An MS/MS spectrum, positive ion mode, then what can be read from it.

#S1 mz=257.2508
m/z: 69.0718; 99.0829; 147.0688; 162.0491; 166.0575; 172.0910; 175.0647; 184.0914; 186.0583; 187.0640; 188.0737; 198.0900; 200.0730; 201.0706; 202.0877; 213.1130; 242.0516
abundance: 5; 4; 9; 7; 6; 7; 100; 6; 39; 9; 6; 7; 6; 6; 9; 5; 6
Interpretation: Tentative composition C16H33O2+. A better scan would help confirm this. Some main peaks are unassigned, so the spectrum may be mixed. Elutes at 383 s.

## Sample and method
Source: Pseudomonas aeruginosa
MS platform: microTOF LC
Run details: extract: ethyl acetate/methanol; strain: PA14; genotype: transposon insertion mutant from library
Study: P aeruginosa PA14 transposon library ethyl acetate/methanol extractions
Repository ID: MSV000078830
